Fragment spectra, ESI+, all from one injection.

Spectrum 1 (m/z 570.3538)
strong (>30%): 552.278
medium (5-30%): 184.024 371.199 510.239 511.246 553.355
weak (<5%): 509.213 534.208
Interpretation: The ion is C30H53NO7P+. A better scan would help confirm this. Much of the strong signal is not assigned to this ion. Retention 435 s.

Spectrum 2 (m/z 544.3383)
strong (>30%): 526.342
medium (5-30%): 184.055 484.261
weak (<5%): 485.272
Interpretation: The ion is C28H51NO7P+. A better scan would help confirm this. Much of the strong signal is not assigned to this ion. Retention 406 s.

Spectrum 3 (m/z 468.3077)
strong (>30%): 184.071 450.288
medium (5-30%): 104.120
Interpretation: Best ion formula, uncertain: C22H47NO7P+. Much of the strong signal is not assigned to this ion. Retention 367 s.

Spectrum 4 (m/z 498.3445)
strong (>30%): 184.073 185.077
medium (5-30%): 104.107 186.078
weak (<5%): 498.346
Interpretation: Best ion formula, uncertain: C24H51NO7P+. The selected precursor is its M+2 isotope peak. Confidence 0.66. Retention 431 s.

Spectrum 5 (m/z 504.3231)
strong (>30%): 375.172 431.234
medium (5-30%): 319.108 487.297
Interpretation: Best ion formula, uncertain: C29H47NO4P+. Confidence 0.59. Retention 365 s.
Peak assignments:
- 319.108 = C17H20O4P+
- 375.172 = C21H28O4P+
- 431.234 = C25H36O4P+
- 487.297 = C29H44O4P+
Structure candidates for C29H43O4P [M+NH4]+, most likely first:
- CC(C)(C)c1cc2c(c(C(C)(C)C)c1)OP(=O)(O)Oc1c(cc(C(C)(C)C)cc1C(C)(C)C)C2: 0.47
- not listed: 0.53

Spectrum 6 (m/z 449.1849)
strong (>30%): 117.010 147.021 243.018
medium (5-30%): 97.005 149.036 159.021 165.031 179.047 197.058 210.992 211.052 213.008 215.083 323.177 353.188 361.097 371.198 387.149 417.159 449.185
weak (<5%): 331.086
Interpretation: Best ion formula, uncertain: C20H35O7P2+. Confidence 0.58. Retention 377 s.
Peak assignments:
- 97.005 = CH6O3P+
- 147.021 = C5H8O3P+
- 149.036 = C5H10O3P+
- 159.021 = C6H8O3P+
- 165.031 = C5H10O4P+
- 179.047 = C6H12O4P+
- 210.992 = C5H9O5P2+
- 211.052 = C10H12O3P+
- 213.008 = C5H11O5P2+
- 215.083 = C10H16O3P+
- 243.018 = C6H13O6P2+
- 323.177 = C18H28O3P+
- 331.086 = C14H21O5P2+
- 353.188 = C19H30O4P+
- 361.097 = C15H23O6P2+
- 387.149 = C18H29O5P2+
- 417.159 = C19H31O6P2+
- 449.185 = C20H35O7P2+ precursor

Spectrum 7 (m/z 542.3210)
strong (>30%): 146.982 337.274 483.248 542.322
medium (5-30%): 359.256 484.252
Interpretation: Likely formula C26H50NO7P ([M+Na]+, ion C26H50NNaO7P+). Class: Glycerophospholipids. Confidence 0.98. Retention 390 s.
Peak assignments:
- 146.982 = C2H5NaO4P+
- 337.274 = C21H37O3+
- 359.256 = C21H36NaO3+
- 483.248 = C23H41NaO7P+
- 542.322 = C26H50NNaO7P+ precursor

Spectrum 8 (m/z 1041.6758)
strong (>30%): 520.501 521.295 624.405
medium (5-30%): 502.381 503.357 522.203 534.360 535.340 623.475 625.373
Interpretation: Best ion formula, uncertain: C52H101N2O14P2+. The selected precursor is its M+2 isotope peak. Retention 409 s.

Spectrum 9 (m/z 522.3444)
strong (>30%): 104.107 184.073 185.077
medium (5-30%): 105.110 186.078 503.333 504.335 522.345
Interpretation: A weak lead: LPC 18:2, C26H50NO7P, [M+H]+. The selected precursor is its M+2 isotope peak. Confidence 0.61. Retention 402 s.

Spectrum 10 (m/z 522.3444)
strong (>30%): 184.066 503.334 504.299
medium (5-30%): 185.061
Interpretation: Best ion formula, uncertain: C26H51NO7P+. The selected precursor is its M+2 isotope peak. Retention 411 s.

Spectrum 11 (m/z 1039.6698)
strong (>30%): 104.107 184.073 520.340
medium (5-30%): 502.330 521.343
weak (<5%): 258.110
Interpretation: Best ion formula, uncertain: C52H101N2O14P2+. Class: Glycerophospholipids. Confidence 0.84. Retention 410 s.
Peak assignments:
- 104.107 = C5H14NO+
- 184.073 = C5H15NO4P+

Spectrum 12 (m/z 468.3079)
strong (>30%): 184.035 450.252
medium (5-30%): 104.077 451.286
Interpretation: The ion is C22H47NO7P+. A better scan would help confirm this. Much of the strong signal is not assigned to this ion. Retention 379 s.

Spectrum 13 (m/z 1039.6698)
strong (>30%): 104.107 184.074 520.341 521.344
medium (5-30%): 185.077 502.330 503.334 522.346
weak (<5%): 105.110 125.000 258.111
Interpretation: Best ion formula, uncertain: C52H101N2O14P2+. Class: Glycerophospholipids. Confidence 0.84. Retention 404 s.
Peak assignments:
- 104.107 = C5H14NO+
- 184.074 = C5H15NO4P+

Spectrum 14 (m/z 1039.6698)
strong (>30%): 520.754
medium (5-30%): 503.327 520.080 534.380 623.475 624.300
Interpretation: Best ion formula, uncertain: C52H101N2O14P2+. A better scan would help confirm this. Much of the strong signal is not assigned to this ion. Retention 405 s.

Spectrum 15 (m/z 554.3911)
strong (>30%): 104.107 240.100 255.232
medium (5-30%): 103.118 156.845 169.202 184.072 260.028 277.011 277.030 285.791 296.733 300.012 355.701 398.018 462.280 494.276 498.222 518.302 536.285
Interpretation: Best ion formula, uncertain: C26H57N3O7P+. A better scan would help confirm this. Confidence 0.70. Retention 434 s.
Peak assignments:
- 104.107 = C5H14NO+
- 240.100 = C8H19NO5P+
- 255.232 = C16H31O2+

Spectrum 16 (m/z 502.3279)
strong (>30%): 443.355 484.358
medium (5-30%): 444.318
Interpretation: Best ion formula, uncertain: C26H49NO6P+. A better scan would help confirm this. Retention 407 s.

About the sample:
Sample origin: Homo sapiens
Material: plasma
Extract: modified Folch chloroform/methanol
Method: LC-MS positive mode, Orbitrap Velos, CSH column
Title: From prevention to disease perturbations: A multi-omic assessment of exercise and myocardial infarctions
